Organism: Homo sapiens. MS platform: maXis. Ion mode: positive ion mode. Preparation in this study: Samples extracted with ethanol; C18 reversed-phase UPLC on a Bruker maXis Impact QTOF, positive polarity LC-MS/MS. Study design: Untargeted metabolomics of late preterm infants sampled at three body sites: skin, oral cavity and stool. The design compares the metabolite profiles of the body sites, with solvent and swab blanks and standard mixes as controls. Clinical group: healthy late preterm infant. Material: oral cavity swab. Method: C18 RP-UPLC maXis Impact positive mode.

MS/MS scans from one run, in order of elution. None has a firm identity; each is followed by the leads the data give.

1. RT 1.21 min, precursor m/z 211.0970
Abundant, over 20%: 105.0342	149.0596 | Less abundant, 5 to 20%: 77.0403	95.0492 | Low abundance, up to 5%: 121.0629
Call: [M+H]+ of C11H14O4; best candidate, uncertain: 2-(2-Hydroxyethoxy)ethyl benzoate, O=C(OCCOCCO)c1ccccc1. Class: Benzene and substituted derivatives.
Peak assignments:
- 149.0596: C9H9O2+ loss of C2H6O2
- 105.0342: C7H5O+ loss of C4H10O3
- 95.0492: C6H7O+ loss of C5H8O3
Possible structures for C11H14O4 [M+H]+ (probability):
- 2-(2-Hydroxyethoxy)ethyl benzoate, O=C(OCCOCCO)c1ccccc1: 0.55
- something else: 0.45

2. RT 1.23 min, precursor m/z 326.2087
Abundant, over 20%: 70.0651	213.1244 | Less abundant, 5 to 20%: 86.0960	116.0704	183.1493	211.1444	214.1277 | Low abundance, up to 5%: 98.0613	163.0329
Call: [M+H]+ of C16H27N3O4; a weak lead is Ile-Pro-Pro, CCC(C)C(N)C(=O)N1CCCC1C(=O)N1CCCC1C(=O)O or something close to it. Class: Polypeptides.
Peak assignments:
- 213.1244: C10H17N2O3+ loss of C6H11NO
- 211.1444: C11H19N2O2+ loss of C5H9NO2
- 183.1493: C10H19N2O+ loss of C6H9NO3
- 116.0704: C5H10NO2+
- 98.0613: C5H8NO+
- 86.0960: C5H12N+
- 70.0651: C4H8N+
Possible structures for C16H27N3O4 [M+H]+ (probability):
- Ile-Pro-Pro, CCC(C)C(N)C(=O)N1CCCC1C(=O)N1CCCC1C(=O)O: 0.34
- Leu-Pro-Pro, CC(C)CC(N)C(=O)N1CCCC1C(=O)N1CCCC1C(=O)O: 0.30
- something else: 0.36

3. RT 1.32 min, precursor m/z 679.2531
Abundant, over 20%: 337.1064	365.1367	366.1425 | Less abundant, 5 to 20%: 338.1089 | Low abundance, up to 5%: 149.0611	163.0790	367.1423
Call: Candidate ion formulas, none certain: C40H39O10+, score 0.16. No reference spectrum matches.

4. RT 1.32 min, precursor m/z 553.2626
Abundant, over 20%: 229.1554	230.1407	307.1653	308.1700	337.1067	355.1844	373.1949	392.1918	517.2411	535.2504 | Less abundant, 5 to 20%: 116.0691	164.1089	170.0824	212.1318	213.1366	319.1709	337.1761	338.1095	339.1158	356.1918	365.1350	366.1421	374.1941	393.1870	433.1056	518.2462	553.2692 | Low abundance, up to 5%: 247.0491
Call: Best ion formula, uncertain: C23H41N2O13+.
Peak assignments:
- 535.2504: C23H39N2O12+ loss of H2O
- 517.2411: C23H37N2O11+ loss of 2 H2O
- 392.1918: C17H30NO9+ loss of C6H11NO4
- 374.1941: C21H28NO5+ loss of C2H13NO8
- 373.1949: C17H29N2O7+ loss of C6H12O6
- 366.1421: C14H24NO10+ loss of C9H17NO3
- 356.1918: C14H30NO9+ loss of C9H11NO4
- 355.1844: C17H27N2O6+ loss of C6H14O7
- 337.1067: C8H21N2O12+
- 229.1554: C11H21N2O3+
- 170.0824: C8H12NO3+
- 116.0691: C5H10NO2+

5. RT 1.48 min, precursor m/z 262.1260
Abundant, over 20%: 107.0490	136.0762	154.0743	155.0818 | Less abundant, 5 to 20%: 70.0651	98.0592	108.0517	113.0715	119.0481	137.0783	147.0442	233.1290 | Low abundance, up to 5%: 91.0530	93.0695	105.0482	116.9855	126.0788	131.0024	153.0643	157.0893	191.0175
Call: [M+H]+ of C14H16N2O3; probably cyclo(tyrosyl-prolyl), O=C1NC(Cc2ccc(O)cc2)C(=O)N2CCCC12 or a near isomer. The selected precursor is its M+1 isotope peak.

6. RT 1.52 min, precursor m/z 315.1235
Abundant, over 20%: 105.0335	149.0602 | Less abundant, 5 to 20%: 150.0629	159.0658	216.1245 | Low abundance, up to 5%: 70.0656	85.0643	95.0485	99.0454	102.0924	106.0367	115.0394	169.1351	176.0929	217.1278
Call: [M+H]+ of C18H18O5; best candidate, uncertain: Diethylene glycol dibenzoate, O=C(OCCOCCOC(=O)c1ccccc1)c1ccccc1.
Peak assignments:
- 159.0658: C7H11O4+ loss of C11H8O
- 149.0602: C9H9O2+ loss of C9H10O3
- 105.0335: C7H5O+
Possible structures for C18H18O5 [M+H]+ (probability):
- Diethylene glycol dibenzoate, O=C(OCCOCCOC(=O)c1ccccc1)c1ccccc1: 0.55
- something else: 0.45

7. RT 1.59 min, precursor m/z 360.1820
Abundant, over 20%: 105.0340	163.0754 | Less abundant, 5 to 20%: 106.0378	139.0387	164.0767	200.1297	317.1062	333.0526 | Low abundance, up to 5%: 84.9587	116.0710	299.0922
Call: [M+NH4]+ of C20H22O5; best candidate, uncertain: Di(propylene glycol) dibenzoate, CC(COCC(C)OC(=O)c1ccccc1)OC(=O)c1ccccc1. Class: Benzene and substituted derivatives.
Peak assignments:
- 200.1297: C10H18NO3+ loss of C10H8O2
- 163.0754: C10H11O2+ loss of C10H15NO3
- 139.0387: C7H7O3+
- 105.0340: C7H5O+
Possible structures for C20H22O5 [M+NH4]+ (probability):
- Di(propylene glycol) dibenzoate, CC(COCC(C)OC(=O)c1ccccc1)OC(=O)c1ccccc1: 0.61
- 2-(2-benzoyloxypropoxy)propyl benzoate, CC(COC(=O)c1ccccc1)OCC(C)OC(=O)c1ccccc1: 0.14
- 2-(1-benzoyloxypropan-2-yloxy)propyl benzoate, CC(COC(=O)c1ccccc1)OC(C)COC(=O)c1ccccc1: 0.06
- 3-(3-benzoyloxypropoxy)propyl benzoate, O=C(OCCCOCCCOC(=O)c1ccccc1)c1ccccc1: 0.04
- something else: 0.15

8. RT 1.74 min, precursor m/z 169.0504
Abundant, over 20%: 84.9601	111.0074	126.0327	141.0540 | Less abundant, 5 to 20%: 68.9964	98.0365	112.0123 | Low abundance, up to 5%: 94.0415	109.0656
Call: [M+H]+ of C8H8O4; best candidate, uncertain: 2,6-Dimethoxyquinone, COC1=CC(=O)C=C(OC)C1=O. Class: Organooxygen compounds.
Peak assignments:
- 141.0540: C7H9O3+ loss of CO
- 111.0074: C5H3O3+ loss of C3H6O
- 68.9964: C3HO2+ loss of C5H8O2
Possible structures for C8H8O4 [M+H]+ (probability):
- 2,6-Dimethoxyquinone, COC1=CC(=O)C=C(OC)C1=O: 0.60
- 2,5-Dimethoxy-1,4-benzoquinone, COC1=CC(=O)C(OC)=CC1=O: 0.14
- 4,5-dimethoxycyclohexa-3,5-diene-1,2-dione, COC1=CC(=O)C(=O)C=C1OC: 0.05
- 3,5-dimethoxycyclohexa-3,5-diene-1,2-dione, COC1=CC(=O)C(=O)C(OC)=C1: 0.04
- something else: 0.17

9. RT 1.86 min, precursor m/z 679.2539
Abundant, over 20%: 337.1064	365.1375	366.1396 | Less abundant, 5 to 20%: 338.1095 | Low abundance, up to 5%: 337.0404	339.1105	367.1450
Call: Candidate ion formulas, none certain: C40H39O10+, score 0.20. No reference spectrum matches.

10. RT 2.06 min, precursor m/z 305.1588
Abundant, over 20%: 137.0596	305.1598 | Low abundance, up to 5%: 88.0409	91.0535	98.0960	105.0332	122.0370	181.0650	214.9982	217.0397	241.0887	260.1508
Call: [M+Na]+ of C12H26O7, probably Hexaethylene glycol, OCCOCCOCCOCCOCCOCCO. Another ion of the same compound would help confirm this.
Peak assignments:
- 305.1598: C12H26NaO7+ precursor
- 137.0596: C8H9O2+ loss of C4H17NaO5
- 105.0332: C7H5O+

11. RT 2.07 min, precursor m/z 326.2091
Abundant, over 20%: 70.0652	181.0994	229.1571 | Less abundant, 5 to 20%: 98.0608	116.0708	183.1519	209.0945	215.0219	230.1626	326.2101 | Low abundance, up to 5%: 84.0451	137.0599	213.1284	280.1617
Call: C16H28N3O4+; most likely C16H27N3O4 as [M+H]+. No structure assigned.
Peak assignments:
- 326.2101: C16H28N3O4+ precursor
- 181.0994: C14H13+ loss of C2H15N3O4
- 137.0599: C8H9O2+ loss of C8H19N3O2
- 116.0708: C5H10NO2+
- 98.0608: C5H8NO+
- 84.0451: C4H6NO+
- 70.0652: C4H8N+

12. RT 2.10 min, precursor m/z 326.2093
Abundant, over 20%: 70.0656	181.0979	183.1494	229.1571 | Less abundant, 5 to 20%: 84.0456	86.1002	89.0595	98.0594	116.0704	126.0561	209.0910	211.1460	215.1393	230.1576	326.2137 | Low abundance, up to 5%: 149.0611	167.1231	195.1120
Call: C16H28N3O4+; most likely C16H27N3O4 as [M+H]+. No structure assigned.
Peak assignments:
- 215.1393: C10H19N2O3+ loss of C6H9NO
- 211.1460: C11H19N2O2+ loss of C5H9NO2
- 209.0910: C10H13N2O3+ loss of C6H15NO
- 195.1120: C10H15N2O2+ loss of C6H13NO2
- 183.1494: C10H19N2O+ loss of C6H9NO3
- 181.0979: C9H13N2O2+ loss of C7H15NO2
- 149.0611: C9H9O2+ loss of C7H19N3O2
- 126.0561: C6H8NO2+
- 116.0704: C5H10NO2+
- 98.0594: C5H8NO+
- 84.0456: C4H6NO+
- 70.0656: C4H8N+

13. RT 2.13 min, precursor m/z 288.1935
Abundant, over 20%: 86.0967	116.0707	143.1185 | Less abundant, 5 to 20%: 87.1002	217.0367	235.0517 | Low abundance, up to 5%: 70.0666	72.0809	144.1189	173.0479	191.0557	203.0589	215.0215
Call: C13H26N3O4+; most likely C13H25N3O4 as [M+H]+. No structure assigned. A better scan would help confirm this.
Peak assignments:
- 143.1185: C7H15N2O+ loss of C6H11NO3
- 116.0707: C5H10NO2+ loss of C8H16N2O2
- 86.0967: C5H12N+
- 72.0809: C4H10N+
- 70.0666: C4H8N+
Possible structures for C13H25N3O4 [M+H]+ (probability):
- Gly-Ile-Val, CCC(C)C(NC(=O)CN)C(=O)NC(C(=O)O)C(C)C: 0.08
- Gly-Leu-Val, CC(C)CC(NC(=O)CN)C(=O)NC(C(=O)O)C(C)C: 0.05
- Leu-Gly-Val, CC(C)CC(N)C(=O)NCC(=O)NC(C(=O)O)C(C)C: 0.03
- something else: 0.84

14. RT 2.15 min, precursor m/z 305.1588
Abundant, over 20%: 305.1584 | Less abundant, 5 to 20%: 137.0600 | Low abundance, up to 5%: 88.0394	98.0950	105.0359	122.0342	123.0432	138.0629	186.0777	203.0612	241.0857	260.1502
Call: [M+Na]+ of C12H26O7, probably Hexaethylene glycol, OCCOCCOCCOCCOCCOCCO. Another ion of the same compound would help confirm this.
Peak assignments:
- 305.1584: C12H26NaO7+ precursor
- 137.0600: C8H9O2+ loss of C4H17NaO5

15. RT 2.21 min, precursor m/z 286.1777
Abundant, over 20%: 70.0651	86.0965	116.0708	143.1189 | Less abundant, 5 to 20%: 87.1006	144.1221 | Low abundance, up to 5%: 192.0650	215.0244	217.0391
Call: C13H24N3O4+; most likely C13H23N3O4 as [M+H]+. No structure assigned. A better scan would help confirm this.
Peak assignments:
- 143.1189: C7H15N2O+ loss of C6H9NO3
- 116.0708: C5H10NO2+ loss of C8H14N2O2
- 86.0965: C5H12N+
- 70.0651: C4H8N+
Possible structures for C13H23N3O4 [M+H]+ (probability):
- Gly-Ile-Pro, CCC(C)C(NC(=O)CN)C(=O)N1CCCC1C(=O)O: 0.33
- Gly-Leu-Pro, CC(C)CC(NC(=O)CN)C(=O)N1CCCC1C(=O)O: 0.03
- something else: 0.64

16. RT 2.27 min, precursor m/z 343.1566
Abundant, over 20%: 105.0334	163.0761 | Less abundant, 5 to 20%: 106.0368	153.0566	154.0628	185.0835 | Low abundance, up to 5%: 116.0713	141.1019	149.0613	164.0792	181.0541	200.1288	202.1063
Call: [M+H]+ of C20H22O5; best candidate, uncertain: Di(propylene glycol) dibenzoate, CC(COCC(C)OC(=O)c1ccccc1)OC(=O)c1ccccc1.
Peak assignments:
- 163.0761: C10H11O2+ loss of C10H12O3
- 105.0334: C7H5O+
Possible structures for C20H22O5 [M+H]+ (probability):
- Di(propylene glycol) dibenzoate, CC(COCC(C)OC(=O)c1ccccc1)OC(=O)c1ccccc1: 0.59
- 2-(2-benzoyloxypropoxy)propyl benzoate, CC(COC(=O)c1ccccc1)OCC(C)OC(=O)c1ccccc1: 0.11
- 3-(3-benzoyloxypropoxy)propyl benzoate, O=C(OCCCOCCCOC(=O)c1ccccc1)c1ccccc1: 0.10
- 2-(1-benzoyloxypropan-2-yloxy)propyl benzoate, CC(COC(=O)c1ccccc1)OC(C)COC(=O)c1ccccc1: 0.09
- something else: 0.11
